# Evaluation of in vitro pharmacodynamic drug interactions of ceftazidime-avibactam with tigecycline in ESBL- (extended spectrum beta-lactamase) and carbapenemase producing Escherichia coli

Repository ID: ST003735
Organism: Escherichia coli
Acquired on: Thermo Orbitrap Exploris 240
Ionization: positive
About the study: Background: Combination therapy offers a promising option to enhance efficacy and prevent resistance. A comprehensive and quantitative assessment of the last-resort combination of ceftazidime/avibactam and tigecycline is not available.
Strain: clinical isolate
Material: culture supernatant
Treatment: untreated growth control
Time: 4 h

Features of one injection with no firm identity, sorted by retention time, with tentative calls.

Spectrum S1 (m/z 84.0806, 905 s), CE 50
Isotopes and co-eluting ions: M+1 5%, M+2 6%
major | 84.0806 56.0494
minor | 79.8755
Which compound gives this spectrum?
Likely formula C5H9N ([M+H]+, ion C5H10N+). This scan alone may not settle the call. Confidence 0.78.
Annotated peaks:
  84.0806 precursor
  56.0494 C3H6N+ (loss of C2H4)
Candidates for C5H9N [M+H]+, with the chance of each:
  Pentanenitrile, CCCCC#N: 0.35
  2-Methylbutyronitrile, CCC(C)C#N: 0.07
  2-methyl-1-azabicyclo[1.1.1]pentane, CC1C2CN1C2: 0.07
  something else: 0.51

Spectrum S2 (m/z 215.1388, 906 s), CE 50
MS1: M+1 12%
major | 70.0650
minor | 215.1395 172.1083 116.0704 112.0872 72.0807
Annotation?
Likely H-Pro-Val-OH, CC(C)C(NC(=O)C1CCCN1)C(=O)O or a close isomer (C10H18N2O3, [M+H]+). Confidence 0.77.
Annotated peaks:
  215.1395 precursor
  70.0650 C4H8N+
Candidates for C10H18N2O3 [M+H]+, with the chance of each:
  H-Pro-Val-OH, CC(C)C(NC(=O)C1CCCN1)C(=O)O: 0.77
  something else: 0.23

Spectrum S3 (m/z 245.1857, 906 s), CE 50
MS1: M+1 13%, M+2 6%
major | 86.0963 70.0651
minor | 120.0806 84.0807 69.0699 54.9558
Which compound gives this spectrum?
[M+H]+ of C12H24N2O3; a weak lead is H-Leu-Ile-OH, CCC(C)C(NC(=O)C(N)CC(C)C)C(=O)O or something close to it. Confidence 0.57.
Annotated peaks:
  86.0963 C5H12N+
  84.0807 C5H10N+
  70.0651 C4H8N+
  69.0699 C5H9+

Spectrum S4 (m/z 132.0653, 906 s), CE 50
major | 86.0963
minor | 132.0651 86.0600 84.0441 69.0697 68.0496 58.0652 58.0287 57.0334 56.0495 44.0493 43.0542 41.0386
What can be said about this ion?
Ion formula C5H10NO3+; adduct and structure open. Much of the strong signal is not assigned to this ion. The spectrum may be mixed.

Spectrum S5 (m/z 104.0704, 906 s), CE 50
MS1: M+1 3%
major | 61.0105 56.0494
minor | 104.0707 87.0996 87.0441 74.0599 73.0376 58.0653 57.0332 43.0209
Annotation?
Likely formula C4H9NO2 ([M+H]+, ion C4H10NO2+). Confidence 0.86.
Annotated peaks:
  104.0707 precursor
  87.0441 C4H7O2+ (loss of NH3)
  74.0599 C3H8NO+ (loss of CH2O)
  58.0653 C3H8N+ (loss of CH2O2)
  57.0332 C3H5O+ (loss of CH5NO)
  56.0494 C3H6N+ (loss of CH4O2)
Candidates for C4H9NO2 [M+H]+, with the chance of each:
  (3-aminooxetan-3-yl)methanol, NC1(CO)COC1: 0.11
  something else: 0.89

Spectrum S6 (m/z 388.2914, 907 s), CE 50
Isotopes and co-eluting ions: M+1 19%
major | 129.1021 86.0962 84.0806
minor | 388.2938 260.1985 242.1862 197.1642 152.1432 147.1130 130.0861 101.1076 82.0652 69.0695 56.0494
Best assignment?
Likely formula C18H37N5O4 ([M+H]+, ion C18H38N5O4+). Confidence 0.99.
Annotated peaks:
  388.2938 precursor
  197.1642 C11H21N2O+
  147.1130 C6H15N2O2+
  130.0861 C6H12NO2+
  129.1021 C6H13N2O+
  86.0962 C5H12N+
  84.0806 C5H10N+
Candidates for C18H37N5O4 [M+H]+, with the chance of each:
  lysylleucyllysine, CC(C)CC(NC(=O)C(N)CCCCN)C(=O)NC(CCCCN)C(=O)O: 0.13
  leucyllysyllysine, CC(C)CC(N)C(=O)NC(CCCCN)C(=O)NC(CCCCN)C(=O)O: 0.04
  lysylisoleucyllysine, CCC(C)C(NC(=O)C(N)CCCCN)C(=O)NC(CCCCN)C(=O)O: 0.04
  something else: 0.79

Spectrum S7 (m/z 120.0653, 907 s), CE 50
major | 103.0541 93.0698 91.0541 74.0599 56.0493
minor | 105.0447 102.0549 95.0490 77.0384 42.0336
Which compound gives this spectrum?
Ion formula C4H10NO3+; adduct and structure open. The spectrum may be mixed.

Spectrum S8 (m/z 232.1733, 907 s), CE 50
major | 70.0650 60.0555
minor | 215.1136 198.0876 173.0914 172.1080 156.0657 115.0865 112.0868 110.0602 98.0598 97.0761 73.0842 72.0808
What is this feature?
Likely formula C11H22N2O3 ([M+H]+, ion C11H23N2O3+). The selected precursor is its M+1 isotope peak. Confidence 0.81. The spectrum may be mixed.

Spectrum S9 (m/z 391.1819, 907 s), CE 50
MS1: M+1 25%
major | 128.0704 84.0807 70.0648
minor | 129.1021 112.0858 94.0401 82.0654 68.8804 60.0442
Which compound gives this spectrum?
[M+H]+ of C15H26N4O8; a weak lead is Lys-Glu-Asp, NCCCCC(N)C(=O)NC(CCC(=O)O)C(=O)NC(CC(=O)O)C(=O)O or something close to it. Confidence 0.51.
Annotated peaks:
  129.1021 C6H13N2O+
  128.0704 C6H10NO2+
  94.0401 C4H4N3+
  84.0807 C5H10N+
  82.0654 C5H8N+
  70.0648 C4H8N+
  60.0442 C2H6NO+
Candidates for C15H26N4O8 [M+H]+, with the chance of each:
  Lys-Asp-Glu, NCCCCC(N)C(=O)NC(CC(=O)O)C(=O)NC(CCC(=O)O)C(=O)O: 0.14
  Lys-Glu-Asp, NCCCCC(N)C(=O)NC(CCC(=O)O)C(=O)NC(CC(=O)O)C(=O)O: 0.06
  something else: 0.80

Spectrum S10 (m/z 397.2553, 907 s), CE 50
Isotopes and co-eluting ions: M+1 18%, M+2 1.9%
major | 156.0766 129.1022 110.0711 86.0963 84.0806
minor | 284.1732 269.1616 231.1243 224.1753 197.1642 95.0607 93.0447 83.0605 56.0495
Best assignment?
[M+H]+ of C18H32N6O4; a weak lead is CC(C)CC(NC(=O)C(Cc1cnc[nH]1)NC(=O)C(N)CCCCN)C(=O)O or something close to it. Confidence 0.53.
Annotated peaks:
  156.0766 C6H10N3O2+
  129.1022 C6H13N2O+
  110.0711 C5H8N3+
  95.0607 C5H7N2+
  86.0963 C5H12N+
  84.0806 C5H10N+
  83.0605 C4H7N2+

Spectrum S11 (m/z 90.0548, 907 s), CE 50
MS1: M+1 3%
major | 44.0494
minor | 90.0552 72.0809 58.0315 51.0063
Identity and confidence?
[M+H]+ of C3H7NO2; best candidate, uncertain: Alanine, CC(N)C(=O)O. Likely class: Carboxylic acids and derivatives. Confidence 0.51.
Annotated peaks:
  90.0552 precursor
  44.0494 C2H6N+ (loss of CH2O2)
Candidates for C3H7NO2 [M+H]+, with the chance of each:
  Alanine, CC(N)C(=O)O: 0.51
  Sarcosine, CNCC(=O)O: 0.13
  something else: 0.36

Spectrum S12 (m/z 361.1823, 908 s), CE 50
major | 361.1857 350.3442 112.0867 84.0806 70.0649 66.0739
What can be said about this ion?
Likely formula C13H24N6O6 ([M+H]+, ion C13H25N6O6+). This scan alone may not settle the call. Confidence 0.92.
Annotated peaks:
  361.1857 precursor
  112.0867 C5H10N3+
  84.0806 C5H10N+
  70.0649 C4H8N+

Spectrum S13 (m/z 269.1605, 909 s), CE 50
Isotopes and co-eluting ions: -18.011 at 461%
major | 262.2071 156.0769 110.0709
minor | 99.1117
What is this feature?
[M+H]+ of C12H20N4O3; a weak lead is Histidinyl-Leucine, CC(C)CC(NC(=O)C(N)Cc1c[nH]cn1)C(=O)O or something close to it. Likely class: Carboxylic acids and derivatives. Confidence 0.56.
Annotated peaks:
  156.0769 C6H10N3O2+
  110.0709 C5H8N3+
Candidates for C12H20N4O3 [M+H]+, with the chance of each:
  Histidinyl-Leucine, CC(C)CC(NC(=O)C(N)Cc1c[nH]cn1)C(=O)O: 0.07
  Histidinyl-Isoleucine, CCC(C)C(NC(=O)C(N)Cc1c[nH]cn1)C(=O)O: 0.03
  something else: 0.90

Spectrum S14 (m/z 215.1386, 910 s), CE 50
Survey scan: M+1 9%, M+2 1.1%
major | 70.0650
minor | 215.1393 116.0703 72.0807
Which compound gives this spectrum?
Likely H-Pro-Val-OH, CC(C)C(NC(=O)C1CCCN1)C(=O)O or a close isomer (C10H18N2O3, [M+H]+). Likely class: Carboxylic acids and derivatives. Confidence 0.78.
Annotated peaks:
  215.1393 precursor
  70.0650 C4H8N+
Candidates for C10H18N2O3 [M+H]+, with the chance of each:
  H-Pro-Val-OH, CC(C)C(NC(=O)C1CCCN1)C(=O)O: 0.78
  something else: 0.22

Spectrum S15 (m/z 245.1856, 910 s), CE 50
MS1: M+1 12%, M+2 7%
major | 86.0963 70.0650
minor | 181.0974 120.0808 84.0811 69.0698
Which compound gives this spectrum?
[M+H]+ of C12H24N2O3; a weak lead is H-Leu-Ile-OH, CCC(C)C(NC(=O)C(N)CC(C)C)C(=O)O or something close to it. Confidence 0.58.
Annotated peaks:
  120.0808 C8H10N+
  86.0963 C5H12N+
  70.0650 C4H8N+
  69.0698 C5H9+

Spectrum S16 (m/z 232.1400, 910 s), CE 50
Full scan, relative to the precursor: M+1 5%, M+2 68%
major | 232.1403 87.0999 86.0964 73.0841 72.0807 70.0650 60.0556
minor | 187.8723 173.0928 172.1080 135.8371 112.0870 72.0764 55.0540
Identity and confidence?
[M+H]+ of C8H17N5O3; a weak lead is Arginylglycine, N=C(N)NCCCC(N)C(=O)NCC(=O)O or something close to it. Confidence 0.61.
Annotated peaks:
  232.1403 precursor
  173.0928 C7H13N2O3+ (loss of CH5N3)
  172.1080 C7H14N3O2+ (loss of CH4N2O)
  112.0870 C5H10N3+
  86.0964 C5H12N+
  72.0807 C4H10N+
  70.0650 C4H8N+
  55.0540 C4H7+
Candidates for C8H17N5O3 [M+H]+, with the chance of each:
  Arginylglycine, N=C(N)NCCCC(N)C(=O)NCC(=O)O: 0.61
  something else: 0.39

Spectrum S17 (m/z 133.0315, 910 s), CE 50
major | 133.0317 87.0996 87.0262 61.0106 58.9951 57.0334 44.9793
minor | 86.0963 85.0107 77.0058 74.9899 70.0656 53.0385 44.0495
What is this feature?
Likely formula C5H8O2S ([M+H]+, ion C5H9O2S+). Confidence 0.73. The spectrum may be mixed.
Annotated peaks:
  133.0317 precursor
  87.0262 C4H7S+ (loss of CH2O2)
  85.0107 C4H5S+ (loss of CH4O2)
  77.0058 C2H5OS+ (loss of C3H4O)
  74.9899 C2H3OS+ (loss of C3H6O)
  61.0106 C2H5S+ (loss of C3H4O2)
  58.9951 C2H3S+ (loss of C3H6O2)
  57.0334 C3H5O+ (loss of C2H4OS)
  53.0385 C4H5+ (loss of CH4O2S)
  44.9793 CHS+ (loss of C4H8O2)
Candidates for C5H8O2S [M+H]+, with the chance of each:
  3-methylsulfanyloxolan-2-one, CSC1CCOC1=O: 0.19
  something else: 0.81

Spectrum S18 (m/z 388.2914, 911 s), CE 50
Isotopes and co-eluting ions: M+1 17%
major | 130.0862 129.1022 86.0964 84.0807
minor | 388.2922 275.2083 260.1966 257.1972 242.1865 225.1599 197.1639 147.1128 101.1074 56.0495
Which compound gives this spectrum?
Likely formula C18H37N5O4 ([M+H]+, ion C18H38N5O4+). Confidence 0.99.
Annotated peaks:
  388.2922 precursor
  275.2083 C12H27N4O3+
  147.1128 C6H15N2O2+
  130.0862 C6H12NO2+
  129.1022 C6H13N2O+
  86.0964 C5H12N+
  84.0807 C5H10N+
Candidates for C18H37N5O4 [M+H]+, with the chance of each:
  lysylleucyllysine, CC(C)CC(NC(=O)C(N)CCCCN)C(=O)NC(CCCCN)C(=O)O: 0.13
  leucyllysyllysine, CC(C)CC(N)C(=O)NC(CCCCN)C(=O)NC(CCCCN)C(=O)O: 0.04
  lysylisoleucyllysine, CCC(C)C(NC(=O)C(N)CCCCN)C(=O)NC(CCCCN)C(=O)O: 0.04
  something else: 0.79

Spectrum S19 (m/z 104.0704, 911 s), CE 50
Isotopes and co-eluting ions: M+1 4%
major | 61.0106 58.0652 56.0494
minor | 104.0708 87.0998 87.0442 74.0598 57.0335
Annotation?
Likely formula C4H9NO2 ([M+H]+, ion C4H10NO2+). Confidence 0.86.
Annotated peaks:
  104.0708 precursor
  87.0442 C4H7O2+ (loss of NH3)
  74.0598 C3H8NO+ (loss of CH2O)
  58.0652 C3H8N+ (loss of CH2O2)
  57.0335 C3H5O+ (loss of CH5NO)
  56.0494 C3H6N+ (loss of CH4O2)
Candidates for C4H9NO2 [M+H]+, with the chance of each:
  (3-aminooxetan-3-yl)methanol, NC1(CO)COC1: 0.11
  something else: 0.89

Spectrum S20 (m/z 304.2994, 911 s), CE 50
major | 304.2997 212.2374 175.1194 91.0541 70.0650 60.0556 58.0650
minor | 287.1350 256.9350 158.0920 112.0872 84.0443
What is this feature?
[M]+ of C21H38N; a weak lead is Benzododecinium, CCCCCCCCCCCC[N+](C)(C)Cc1ccccc1 or something close to it. The call may need more than this one scan. Confidence 0.50. The spectrum may be mixed.
Annotated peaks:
  304.2997 precursor
  212.2374 C14H30N+ (loss of C7H8)
  91.0541 C7H7+
  70.0650 C4H8N+
  58.0650 C3H8N+
Candidates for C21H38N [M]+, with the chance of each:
  Benzododecinium, CCCCCCCCCCCC[N+](C)(C)Cc1ccccc1: 0.50
  something else: 0.50

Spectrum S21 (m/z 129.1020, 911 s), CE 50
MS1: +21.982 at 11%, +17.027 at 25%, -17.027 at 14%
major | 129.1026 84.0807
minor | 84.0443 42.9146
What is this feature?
Likely formula C6H12N2O ([M+H]+, ion C6H13N2O+). Confidence 0.85.
Annotated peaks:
  129.1026 precursor
  84.0807 C5H10N+ (loss of CH3NO)
  84.0443 C4H6NO+ (loss of C2H7N)
Candidates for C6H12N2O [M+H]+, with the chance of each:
  NC1CCCCNC1=O: 0.30
  something else: 0.70

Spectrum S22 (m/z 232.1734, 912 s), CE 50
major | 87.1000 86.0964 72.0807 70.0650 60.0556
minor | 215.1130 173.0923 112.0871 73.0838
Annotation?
Likely formula C11H22N2O3 ([M+H]+, ion C11H23N2O3+). Likely class: Carboxylic acids and derivatives. The selected precursor is its M+1 isotope peak. Confidence 0.81. The spectrum may be mixed.

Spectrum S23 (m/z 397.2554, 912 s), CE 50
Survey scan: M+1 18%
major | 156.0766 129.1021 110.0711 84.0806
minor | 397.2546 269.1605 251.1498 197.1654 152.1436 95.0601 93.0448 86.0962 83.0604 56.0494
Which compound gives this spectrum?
[M+H]+ of C18H32N6O4; a weak lead is CC(C)CC(NC(=O)C(Cc1cnc[nH]1)NC(=O)C(N)CCCCN)C(=O)O or something close to it. Confidence 0.53.
Annotated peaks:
  397.2546 precursor
  269.1605 C12H21N4O3+
  197.1654 C11H21N2O+
  156.0766 C6H10N3O2+
  129.1021 C6H13N2O+
  110.0711 C5H8N3+
  95.0601 C5H7N2+
  86.0962 C5H12N+
  84.0806 C5H10N+
  83.0604 C4H7N2+

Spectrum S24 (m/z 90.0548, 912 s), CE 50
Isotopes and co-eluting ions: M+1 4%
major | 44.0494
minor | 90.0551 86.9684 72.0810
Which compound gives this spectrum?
Likely formula C3H7NO2 ([M+H]+, ion C3H8NO2+). Confidence 0.76.
Annotated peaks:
  90.0551 precursor
  44.0494 C2H6N+ (loss of CH2O2)
Candidates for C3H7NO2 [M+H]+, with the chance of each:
  Alanine, CC(N)C(=O)O: 0.34
  beta-Alanine, NCCC(=O)O: 0.04
  Sarcosine, CNCC(=O)O: 0.04
  something else: 0.58

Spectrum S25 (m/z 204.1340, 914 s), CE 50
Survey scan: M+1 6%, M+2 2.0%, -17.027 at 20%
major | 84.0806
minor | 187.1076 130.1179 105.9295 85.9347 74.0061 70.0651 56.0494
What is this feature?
[M+H]+ of C8H17N3O3; a weak lead is lysylglycine, NCCCCC(N)C(=O)NCC(=O)O or something close to it. Likely class: Carboxylic acids and derivatives. Confidence 0.67.
Annotated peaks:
  187.1076 C8H15N2O3+ (loss of NH3)
  84.0806 C5H10N+
Candidates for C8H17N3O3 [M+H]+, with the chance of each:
  lysylglycine, NCCCCC(N)C(=O)NCC(=O)O: 0.67
  something else: 0.33

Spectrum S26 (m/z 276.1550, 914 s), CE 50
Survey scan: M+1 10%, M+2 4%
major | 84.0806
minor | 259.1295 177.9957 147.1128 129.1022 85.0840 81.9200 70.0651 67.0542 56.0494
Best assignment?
[M+H]+ of C11H21N3O5; a weak lead is lysylglutamic acid, NCCCCC(N)C(=O)NC(CCC(=O)O)C(=O)O or something close to it. Confidence 0.53.
Annotated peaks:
  129.1022 C6H13N2O+
  84.0806 C5H10N+
Candidates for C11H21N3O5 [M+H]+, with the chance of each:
  lysylglutamic acid, NCCCCC(N)C(=O)NC(CCC(=O)O)C(=O)O: 0.53
  gamma-Glutamyllysine, NCCCCC(NC(=O)CCC(N)C(=O)O)C(=O)O: 0.03
  something else: 0.44

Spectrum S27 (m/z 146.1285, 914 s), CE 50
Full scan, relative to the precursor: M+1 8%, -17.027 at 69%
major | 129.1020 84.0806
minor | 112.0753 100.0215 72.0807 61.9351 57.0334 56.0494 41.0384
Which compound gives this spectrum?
[M+H]+ of C6H15N3O; best candidate, uncertain: Lysinamide, NCCCCC(N)C(N)=O. Likely class: Carboxylic acids and derivatives. Confidence 0.67.
Annotated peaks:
  129.1020 C6H13N2O+ (loss of NH3)
  84.0806 C5H10N+ (loss of CH6N2O)
  57.0334 C3H5O+ (loss of C3H11N3)
  56.0494 C3H6N+ (loss of C3H10N2O)
Candidates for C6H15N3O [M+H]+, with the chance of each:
  Lysinamide, NCCCCC(N)C(N)=O: 0.67
  something else: 0.33

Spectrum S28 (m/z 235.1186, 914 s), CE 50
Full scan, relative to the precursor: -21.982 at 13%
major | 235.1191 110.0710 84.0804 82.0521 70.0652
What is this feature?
[M+H]+ of C11H14N4O2, probably Cyclo(his-pro), O=C1C(Cc2cnc[nH]2)N=C(O)C2CCCN12. Likely class: Carboxylic acids and derivatives. Confidence 0.72.
Annotated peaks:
  235.1191 precursor
  110.0710 C5H8N3+ histidine immonium
  84.0804 C5H10N+
  70.0652 C4H8N+ pyrrolinium (proline/pyrrolidine immonium)
Candidates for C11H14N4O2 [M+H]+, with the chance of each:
  Cyclo(his-pro), O=C1C(Cc2cnc[nH]2)N=C(O)C2CCCN12: 0.72
  something else: 0.28

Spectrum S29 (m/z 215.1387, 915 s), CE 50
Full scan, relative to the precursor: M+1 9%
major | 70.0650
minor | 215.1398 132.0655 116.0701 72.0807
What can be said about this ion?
Likely H-Pro-Val-OH, CC(C)C(NC(=O)C1CCCN1)C(=O)O or a close isomer (C10H18N2O3, [M+H]+). Confidence 0.78.
Annotated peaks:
  215.1398 precursor
  70.0650 C4H8N+
Candidates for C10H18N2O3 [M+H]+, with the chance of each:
  H-Pro-Val-OH, CC(C)C(NC(=O)C1CCCN1)C(=O)O: 0.78
  something else: 0.22
